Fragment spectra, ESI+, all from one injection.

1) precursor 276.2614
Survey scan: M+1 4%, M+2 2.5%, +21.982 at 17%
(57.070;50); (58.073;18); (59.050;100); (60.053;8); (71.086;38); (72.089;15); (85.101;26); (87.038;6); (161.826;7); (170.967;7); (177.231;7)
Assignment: Ion C16H35O3+, likely [M+H]+ of C16H34O3; structure open. What was isolated is the M+1 isotope of that ion. It comes off at 2.5 min. CE 35.

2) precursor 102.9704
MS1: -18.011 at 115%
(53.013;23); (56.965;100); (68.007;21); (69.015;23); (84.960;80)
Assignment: Likely inorganic or metal-containing ion. This scan alone may not settle the call. It comes off at 2.4 min. CE 35.

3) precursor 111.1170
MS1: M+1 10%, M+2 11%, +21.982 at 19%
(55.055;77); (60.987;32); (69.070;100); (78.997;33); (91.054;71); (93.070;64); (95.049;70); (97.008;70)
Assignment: Ion formula C8H15+; adduct and structure open. It comes off at 2.5 min. CE 35.

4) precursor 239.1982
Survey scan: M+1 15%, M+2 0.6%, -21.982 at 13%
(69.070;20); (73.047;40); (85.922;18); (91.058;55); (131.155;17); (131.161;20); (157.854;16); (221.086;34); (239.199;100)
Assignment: Likely siloxane background ion. It comes off at 2.4 min. CE 35.

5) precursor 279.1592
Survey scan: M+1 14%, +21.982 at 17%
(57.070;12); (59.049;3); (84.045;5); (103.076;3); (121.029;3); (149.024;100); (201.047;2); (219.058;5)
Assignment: [M+H]+ of C16H22O4; probably Dibutyl phthalate, CCCCOC(=O)c1ccccc1C(=O)OCCCC or a near isomer. Likely class: Benzene and substituted derivatives. It comes off at 2.4 min. CE 35.
Chance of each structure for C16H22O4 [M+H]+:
- 0.82 Dibutyl phthalate, CCCCOC(=O)c1ccccc1C(=O)OCCCC
- 0.06 Diisobutyl phthalate, CC(C)COC(=O)c1ccccc1C(=O)OCC(C)C
- 0.12 not listed

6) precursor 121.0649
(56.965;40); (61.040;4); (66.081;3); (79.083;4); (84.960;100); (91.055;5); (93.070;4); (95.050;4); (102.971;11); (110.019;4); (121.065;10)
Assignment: Ion formula probably C8H9O+. The call may need more than this one scan. Much of the strong signal is not assigned to this ion. The spectrum may be mixed. It comes off at 2.5 min. CE 35.

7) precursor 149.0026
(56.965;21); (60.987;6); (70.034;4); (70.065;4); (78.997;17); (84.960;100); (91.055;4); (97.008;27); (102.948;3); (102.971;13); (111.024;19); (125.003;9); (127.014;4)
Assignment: Reads as calcium adduct ion (CaC5H5N2O+). The spectrum may be mixed. It comes off at 2.5 min. CE 35.

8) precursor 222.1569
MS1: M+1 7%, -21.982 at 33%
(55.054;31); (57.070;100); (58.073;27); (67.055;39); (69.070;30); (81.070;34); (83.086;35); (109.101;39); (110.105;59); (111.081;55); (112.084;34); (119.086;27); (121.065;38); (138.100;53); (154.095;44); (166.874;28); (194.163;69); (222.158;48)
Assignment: Ion C14H21O2+, likely [M+H]+ of C14H20O2; structure open. What was isolated is the M+1 isotope of that ion. It comes off at 2.5 min. CE 35.

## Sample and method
Species: Vibrio cholerae
Acquired on: Thermo Fusion Orbitrap
Study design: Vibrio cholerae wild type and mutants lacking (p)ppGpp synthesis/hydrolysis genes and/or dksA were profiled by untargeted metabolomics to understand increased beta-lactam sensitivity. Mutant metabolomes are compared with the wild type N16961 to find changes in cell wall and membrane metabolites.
This injection: strain: N16961 background; method: rp pos; material: bacterial cells
Data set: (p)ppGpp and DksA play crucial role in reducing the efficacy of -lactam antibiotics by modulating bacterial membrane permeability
